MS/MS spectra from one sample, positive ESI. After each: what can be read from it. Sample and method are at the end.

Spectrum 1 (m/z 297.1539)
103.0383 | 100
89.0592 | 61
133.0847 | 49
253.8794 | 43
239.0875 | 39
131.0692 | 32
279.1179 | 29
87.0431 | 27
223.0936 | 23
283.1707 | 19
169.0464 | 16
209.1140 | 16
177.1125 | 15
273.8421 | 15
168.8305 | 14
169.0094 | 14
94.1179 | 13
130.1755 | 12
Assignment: Tentative composition C12H25O8+. tR 2.9 min.

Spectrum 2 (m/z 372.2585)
133.0853 | 100 [C6H13O3+]
89.0591 | 63 [C4H9O2+]
327.1999 | 43 [C14H31O8+ (loss of C2H7N)]
177.1115 | 29 [C8H17O4+ (loss of C8H21NO4)]
107.0696 | 8 [C4H11O3+]
283.1734 | 7 [C12H27O7+ (loss of C4H11NO)]
239.1482 | 7 [C10H23O6+ (loss of C6H15NO2)]
221.1378 | 4
103.0382 | 4
151.0955 | 3
227.1745 | 3
87.0435 | 3
Assignment: Likely formula C16H34O8 ([M+NH4]+, ion C16H38NO8+). Class: Organooxygen compounds. Estimated probability 0.86. tR 3.0 min.
Candidates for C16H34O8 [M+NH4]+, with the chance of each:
- 30% CCOCCOCCOCCOCCOCCOCCOCCO
- 5% CCC(O)COCCOCCOCCOCCOCCOCCO
- 65% something else

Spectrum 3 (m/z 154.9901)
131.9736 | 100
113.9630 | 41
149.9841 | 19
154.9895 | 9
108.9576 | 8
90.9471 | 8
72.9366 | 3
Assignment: Reads as inorganic or metal-containing ion. Estimated probability 0.80. tR 3.1 min.

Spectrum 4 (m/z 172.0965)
172.0962 | 100 [C8H14NO3+ (precursor)]
83.0486 | 37 [C5H7O+ (loss of C3H7NO2)]
127.0747 | 23 [C7H11O2+ (loss of CH3NO)]
144.1013 | 15 [C7H14NO2+ (loss of CO)]
166.9871 | 10
148.9764 | 10
128.0699 | 8 [C6H10NO2+ (loss of C2H4O)]
130.9659 | 3
100.0752 | 3 [C5H10NO+ (loss of C3H4O2)]
110.0594 | 1
Assignment: Likely formula C8H13NO3 ([M+H]+, ion C8H14NO3+). Estimated probability 0.85. tR 3.1 min.
Candidates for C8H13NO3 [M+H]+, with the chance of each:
- 36% 1,4-dioxa-8-azaspiro[4.5]decane-8-carbaldehyde, O=CN1CCC2(CC1)OCCO2
- 7% 1,4-dioxa-9-azaspiro[4.5]decane-9-carbaldehyde, O=CN1CCCC2(C1)OCCO2
- 57% something else

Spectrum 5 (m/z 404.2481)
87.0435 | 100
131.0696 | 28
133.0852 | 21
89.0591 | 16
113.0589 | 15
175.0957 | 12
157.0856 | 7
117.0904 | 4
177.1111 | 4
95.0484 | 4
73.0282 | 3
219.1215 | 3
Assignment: Small ions: 133.0852 C6H13O3+, 131.0696 C6H11O3+, 113.0589 C6H9O2+, 89.0591 C4H9O2+, 87.0435 C4H7O2+. Commonly read as 133.0852 (polyethylene glycol unit), 89.0591 (polyethylene glycol unit), though other structures fit. No formula scored well. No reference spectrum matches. tR 3.1 min.

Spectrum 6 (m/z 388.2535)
133.0852 | 100 [C6H13O3+ (*CCOCCOCCO)]
89.0591 | 83 [C4H9O2+ (*CCOCCO)]
177.1114 | 28 [C8H17O4+ (*CCOCCOCCOCCO)]
371.2258 | 12 [C16H35O9+ (loss of NH3)]
107.0696 | 9 [C4H11O3+ (*OCCOCCO)]
327.1994 | 4
134.0885 | 4
283.1738 | 4
87.0434 | 3
Assignment: Likely Octaethylene glycol, OCCOCCOCCOCCOCCOCCOCCOCCO (C16H34O9, [M+NH4]+). Class: Organooxygen compounds. Estimated probability 0.90. tR 3.3 min.
Candidates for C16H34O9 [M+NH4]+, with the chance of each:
- 90% Octaethylene glycol, OCCOCCOCCOCCOCCOCCOCCOCCO
- 10% something else

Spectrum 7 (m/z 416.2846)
133.0852 | 100 [C6H13O3+]
89.0591 | 70 [C4H9O2+]
177.1113 | 32 [C8H17O4+]
371.2258 | 21 [C16H35O9+ (loss of C2H7N)]
107.0695 | 8 [C4H11O3+]
283.1735 | 6 [C12H27O7+ (loss of C6H15NO2)]
327.2001 | 5 [C14H31O8+ (loss of C4H11NO)]
87.0435 | 4
221.1377 | 3
151.0951 | 3
239.1479 | 3
131.0694 | 3
Assignment: Likely formula C18H38O9 ([M+NH4]+, ion C18H42NO9+). Estimated probability 0.83. tR 3.3 min.
Candidates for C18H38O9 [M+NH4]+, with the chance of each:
- 41% 3,6,9,12,15,18,21,24-octaoxahexacosan-1-ol, CCOCCOCCOCCOCCOCCOCCOCCOCCO
- 59% something else

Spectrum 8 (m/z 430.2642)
103.0384 | 100 [C4H7O3+]
133.0853 | 81 [C6H13O3+]
89.0592 | 62 [C4H9O2+]
87.0435 | 47 [C4H7O2+]
177.1114 | 27 [C8H17O4+]
131.0695 | 24 [C6H11O3+]
147.0645 | 23 [C6H11O4+]
175.0959 | 16 [C8H15O4+]
144.1008 | 12
385.2042 | 11 [C16H33O10+ (loss of C2H7N)]
163.0959 | 11 [C7H15O4+]
207.1222 | 9 [C9H19O5+]
107.0694 | 9 [C4H11O3+]
191.0909 | 8 [C8H15O5+]
235.1169 | 6 [C10H19O6+ (loss of C8H21NO4)]
121.0855 | 5 [C5H13O3+]
113.0595 | 4 [C6H9O2+]
219.1227 | 4
Assignment: Tentatively CCOC(=O)COCCOCCOCCOCCOCCOCCOCCO (C18H36O10, [M+NH4]+). Class: Carboxylic acids and derivatives. Estimated probability 0.69. tR 3.3 min.
Candidates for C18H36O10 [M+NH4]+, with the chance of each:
- 69% CCOC(=O)COCCOCCOCCOCCOCCOCCOCCO
- 5% COC(=O)CCOCCOCCOCCOCCOCCOCCOCCO
- 26% something else

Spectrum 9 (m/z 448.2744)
87.0434 | 100 [C4H7O2+]
131.0695 | 25 [C6H11O3+]
89.0591 | 21 [C4H9O2+]
133.0852 | 20 [C6H13O3+]
113.0590 | 17 [C6H9O2+]
175.0957 | 7 [C8H15O4+]
177.1114 | 6 [C8H17O4+]
157.0853 | 5 [C8H13O3+]
95.0485 | 4
219.1216 | 4
117.0903 | 4
Assignment: Tentative composition C18H42NO11+. Estimated probability 0.66. tR 3.4 min.

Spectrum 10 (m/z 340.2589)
322.2477 | 100 [C18H32N3O2+ (loss of H2O)]
340.2580 | 90 [C18H34N3O3+ (precursor)]
227.1746 | 14 [C12H23N2O2+ (loss of C6H11NO)]
209.1641 | 13 [C12H21N2O+ (loss of C6H13NO2)]
Assignment: Likely O=C1CCCCCNC(=O)CCCCCNC(=O)CCCCCN1 (C18H33N3O3, [M+H]+). Class: Lactams. Estimated probability 0.75. tR 3.4 min.
Candidates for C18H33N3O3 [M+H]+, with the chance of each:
- 75% O=C1CCCCCNC(=O)CCCCCNC(=O)CCCCCN1
- 25% something else

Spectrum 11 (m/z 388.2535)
133.0853 | 100 [C6H13O3+ (*CCOCCOCCO)]
89.0591 | 81 [C4H9O2+ (*CCOCCO)]
177.1115 | 28 [C8H17O4+ (*CCOCCOCCOCCO)]
371.2262 | 11 [C16H35O9+ (loss of NH3)]
107.0696 | 8 [C4H11O3+ (*OCCOCCO)]
327.2002 | 4 [C14H31O8+ (*OCCOCCOCCOCCOCCOCCOCCO)]
283.1740 | 3
87.0435 | 3
151.0959 | 3
Assignment: Likely Octaethylene glycol, OCCOCCOCCOCCOCCOCCOCCOCCO (C16H34O9, [M+NH4]+). Estimated probability 0.90. tR 3.4 min.
Candidates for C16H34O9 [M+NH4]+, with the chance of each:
- 90% Octaethylene glycol, OCCOCCOCCOCCOCCOCCOCCOCCO
- 10% something else

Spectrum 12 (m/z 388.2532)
133.0853 | 100 [C6H13O3+ (*CCOCCOCCO)]
89.0591 | 86 [C4H9O2+ (*CCOCCO)]
177.1115 | 29 [C8H17O4+ (*CCOCCOCCOCCO)]
371.2251 | 13 [C16H35O9+ (loss of NH3)]
107.0697 | 9 [C4H11O3+ (*OCCOCCO)]
87.0435 | 5 [C4H7O2+]
327.1978 | 4
131.0696 | 4
283.1737 | 3
Assignment: Likely Octaethylene glycol, OCCOCCOCCOCCOCCOCCOCCOCCO (C16H34O9, [M+NH4]+). Class: Organooxygen compounds. Estimated probability 0.89. tR 3.5 min.
Candidates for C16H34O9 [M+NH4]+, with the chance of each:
- 89% Octaethylene glycol, OCCOCCOCCOCCOCCOCCOCCOCCO
- 11% something else

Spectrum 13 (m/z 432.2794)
133.0852 | 100 [C6H13O3+ (*CCOCCOCCO)]
89.0591 | 76 [C4H9O2+ (*CCOCCO)]
177.1111 | 24 [C8H17O4+ (*CCOCCOCCOCCO)]
107.0695 | 12 [C4H11O3+ (*OCCOCCO)]
109.0461 | 5
120.0559 | 4
301.0060 | 4
137.8715 | 4
303.7971 | 3
79.0836 | 3
367.1691 | 3
180.9288 | 3
285.7432 | 3
171.9480 | 3
269.3282 | 3
Assignment: Likely Nonaethylene glycol, OCCOCCOCCOCCOCCOCCOCCOCCOCCO (C18H38O10, [M+NH4]+). Class: Organooxygen compounds. Estimated probability 0.84. tR 3.5 min.
Candidates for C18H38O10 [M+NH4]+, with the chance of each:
- 84% Nonaethylene glycol, OCCOCCOCCOCCOCCOCCOCCOCCOCCO
- 16% something else

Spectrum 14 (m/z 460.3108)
133.0852 | 100 [C6H13O3+]
89.0591 | 72 [C4H9O2+]
177.1113 | 28 [C8H17O4+]
103.0382 | 12 [C4H7O3+]
107.0695 | 9 [C4H11O3+]
415.2523 | 8 [C18H39O10+ (loss of C2H7N)]
87.0435 | 7 [C4H7O2+]
131.0695 | 5 [C6H11O3+]
239.1484 | 4
371.2273 | 3
221.1368 | 3
99.0435 | 3
147.0646 | 3
Assignment: Tentatively PEG-10EO, CCOCCOCCOCCOCCOCCOCCOCCOCCOCCO (C20H42O10, [M+NH4]+). Class: Organooxygen compounds. Estimated probability 0.54. tR 3.6 min.
Candidates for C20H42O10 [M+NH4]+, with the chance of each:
- 54% PEG-10EO, CCOCCOCCOCCOCCOCCOCCOCCOCCOCCO
- 46% something else

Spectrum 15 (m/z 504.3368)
103.0382 | 100 [C4H7O3+]
133.0852 | 58 [C6H13O3+]
89.0590 | 43 [C4H9O2+]
147.0644 | 19 [C6H11O4+]
177.1111 | 16 [C8H17O4+]
87.0433 | 12 [C4H7O2+]
131.0694 | 10 [C6H11O3+]
107.0694 | 9 [C4H11O3+]
103.0746 | 8 [C5H11O2+]
163.0955 | 7 [C7H15O4+]
235.1164 | 6 [C10H19O6+]
207.1217 | 6 [C9H19O5+]
191.0900 | 5 [C8H15O5+]
147.1016 | 4 [C7H15O3+]
175.0952 | 4 [C8H15O4+]
125.0586 | 4
121.0853 | 4
Assignment: Likely formula C22H46O11 ([M+NH4]+, ion C22H50NO11+). Class: Organooxygen compounds. Estimated probability 0.75. tR 3.9 min.
Candidates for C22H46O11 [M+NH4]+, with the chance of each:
- 30% CCOCCOCCOCCOCCOCCOCCOCCOCCOCCOCCO
- 70% something else

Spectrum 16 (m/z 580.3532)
87.0434 | 100 [C4H7O2+]
133.0851 | 42 [C6H13O3+]
89.0590 | 40 [C4H9O2+]
113.0589 | 27 [C6H9O2+]
131.0694 | 19 [C6H11O3+]
177.1111 | 8 [C8H17O4+]
157.0850 | 6 [C8H13O3+]
107.0694 | 5 [C4H11O3+]
175.0946 | 4 [C8H15O4+]
95.0482 | 4 [C6H7O+]
117.0906 | 4
73.0645 | 4
201.1121 | 4
73.0281 | 3
Assignment: Tentative composition C24H54NO14+. Class: Organooxygen compounds. Estimated probability 0.66. tR 4.0 min.
Candidates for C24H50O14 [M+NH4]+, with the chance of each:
- 20% OCCOCCOCCOCCOCCOCCOCCOCCOCCOCCOCCOCCOO
- 4% OCCOCCOCCOCCOCCOCCOOCCOCCOCCOCCOCCOCCO
- 76% something else

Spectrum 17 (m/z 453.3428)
453.3419 | 100 [C24H45N4O4+ (precursor)]
435.3316 | 88 [C24H43N4O3+ (loss of H2O)]
322.2478 | 28 [C18H32N3O2+ (loss of C6H13NO2)]
436.3348 | 24
209.1643 | 10 [C12H21N2O+]
340.2577 | 7 [C18H34N3O3+ (loss of C6H11NO)]
228.1588 | 6 [C12H22NO3+]
323.2520 | 5
226.1908 | 3
114.0908 | 3
227.1750 | 3
Assignment: Tentatively O=C1CCCCCNC(=O)CCCCCNC(=O)CCCCCNC(=O)CCCCCN1 (C24H44N4O4, [M+H]+). Class: Lactams. Estimated probability 0.65. tR 4.0 min.
Candidates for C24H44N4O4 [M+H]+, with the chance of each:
- 65% O=C1CCCCCNC(=O)CCCCCNC(=O)CCCCCNC(=O)CCCCCN1
- 35% something else

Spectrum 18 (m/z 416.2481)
117.0538 | 100 [C5H9O3+]
133.0852 | 41 [C6H13O3+]
89.0590 | 32 [C4H9O2+]
104.1062 | 14
161.0799 | 13 [C7H13O4+]
177.1110 | 10 [C8H17O4+]
103.0384 | 9 [C4H7O3+]
103.0746 | 9 [C5H11O2+]
87.0435 | 6 [C4H7O2+]
147.1008 | 5 [C7H15O3+]
131.0694 | 5 [C6H11O3+]
59.0485 | 4 [C3H7O+]
132.1013 | 4
107.0693 | 3
Assignment: Tentatively COC(=O)COCCOCCOCCOCCOCCOCCOCCO (C17H34O10, [M+NH4]+). Class: Carboxylic acids and derivatives. Estimated probability 0.70. tR 4.1 min.
Candidates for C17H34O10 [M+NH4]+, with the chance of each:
- 70% COC(=O)COCCOCCOCCOCCOCCOCCOCCO
- 4% O=C(O)CCOCCOCCOCCOCCOCCOCCOCCO
- 26% something else

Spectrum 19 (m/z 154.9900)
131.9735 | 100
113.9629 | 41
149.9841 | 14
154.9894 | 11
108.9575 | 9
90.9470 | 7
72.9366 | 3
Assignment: Reads as inorganic or metal-containing ion. Estimated probability 0.80. tR 4.1 min.

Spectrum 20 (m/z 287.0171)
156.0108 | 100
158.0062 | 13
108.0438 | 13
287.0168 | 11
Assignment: Tentatively Sulfachloropyridazine, Nc1ccc(S(=O)(=O)Nc2ccc(Cl)nn2)cc1 or a related isomer (C10H9ClN4O2S, [M+H]+). Class: Benzene and substituted derivatives. The selected precursor is its M+2 isotope peak. Estimated probability 0.62. tR 4.2 min.

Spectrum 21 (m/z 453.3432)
453.3416 | 100 [C24H45N4O4+ (precursor)]
435.3313 | 44 [C24H43N4O3+ (loss of H2O)]
336.2269 | 11 [C18H30N3O3+ (loss of C6H15NO)]
210.1482 | 10 [C12H20NO2+]
209.1641 | 9 [C12H21N2O+]
226.1905 | 5 [C12H24N3O+]
326.2788 | 5 [C18H36N3O2+ (loss of C6H9NO2)]
436.3343 | 3
100.1114 | 2 [C6H14N+]
Assignment: Tentatively O=C1CCCCC(=O)NCCCCCCNC(=O)CCCCC(=O)NCCCCCCN1 (C24H44N4O4, [M+H]+). Estimated probability 0.65. tR 4.2 min.
Candidates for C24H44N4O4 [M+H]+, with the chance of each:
- 65% O=C1CCCCC(=O)NCCCCCCNC(=O)CCCCC(=O)NCCCCCCN1
- 8% O=C1CCCCCNC(=O)CCCCCNC(=O)CCCCCNC(=O)CCCCCN1
- 27% something else

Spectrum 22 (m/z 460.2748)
117.0540 | 100 [C5H9O3+]
133.0853 | 96 [C6H13O3+ (*CCOCCOCCO)]
89.0592 | 83 [C4H9O2+ (*CCOCCO)]
73.0279 | 46 [C3H5O2+]
177.1115 | 23 [C8H17O4+ (*CCOCCOCCOCCO)]
161.0802 | 15 [C7H13O4+]
107.0696 | 8 [C4H11O3+]
205.1066 | 8 [C9H17O5+]
103.0383 | 7 [C4H7O3+]
87.0435 | 7 [C4H7O2+]
103.0746 | 7 [C5H11O2+]
131.0697 | 5 [C6H11O3+]
147.1013 | 4
59.0488 | 4
415.2523 | 3
Assignment: Likely COC(=O)COCCOCCOCCOCCOCCOCCOCCOCCO (C19H38O11, [M+NH4]+). Class: Carboxylic acids and derivatives. Estimated probability 0.72. tR 4.2 min.
Candidates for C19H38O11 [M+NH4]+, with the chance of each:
- 72% COC(=O)COCCOCCOCCOCCOCCOCCOCCOCCO
- 5% O=C(O)CCOCCOCCOCCOCCOCCOCCOCCOCCO
- 23% something else

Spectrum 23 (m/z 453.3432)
453.3416 | 100 [C24H45N4O4+ (precursor)]
435.3313 | 43 [C24H43N4O3+ (loss of H2O)]
436.3344 | 11
336.2267 | 11 [C18H30N3O3+ (loss of C6H15NO)]
210.1482 | 10 [C12H20NO2+]
209.1641 | 10 [C12H21N2O+]
226.1906 | 6 [C12H24N3O+]
326.2789 | 5 [C18H36N3O2+ (loss of C6H9NO2)]
100.1115 | 2 [C6H14N+]
337.2313 | 2
417.3207 | 1
Assignment: Tentatively O=C1CCCCC(=O)NCCCCCCNC(=O)CCCCC(=O)NCCCCCCN1 (C24H44N4O4, [M+H]+). Class: Lactams. Estimated probability 0.65. tR 4.3 min.
Candidates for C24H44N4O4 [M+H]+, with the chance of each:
- 65% O=C1CCCCC(=O)NCCCCCCNC(=O)CCCCC(=O)NCCCCCCN1
- 8% O=C1CCCCCNC(=O)CCCCCNC(=O)CCCCCNC(=O)CCCCCN1
- 27% something else

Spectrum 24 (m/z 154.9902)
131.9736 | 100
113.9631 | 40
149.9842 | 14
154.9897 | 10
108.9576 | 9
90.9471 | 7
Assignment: Reads as inorganic or metal-containing ion. Estimated probability 0.80. tR 4.4 min.

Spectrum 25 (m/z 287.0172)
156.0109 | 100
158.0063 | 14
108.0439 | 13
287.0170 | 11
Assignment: Tentatively Sulfachloropyridazine, Nc1ccc(S(=O)(=O)Nc2ccc(Cl)nn2)cc1 or a related isomer (C10H9ClN4O2S, [M+H]+). The selected precursor is its M+2 isotope peak. Estimated probability 0.55. tR 4.4 min.

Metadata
Acquired on: LTQ Orbitrap Elite
Run details: method: positive mode DDA LC-MS/MS, LTQ Orbitrap Elite; run type: blank
Project: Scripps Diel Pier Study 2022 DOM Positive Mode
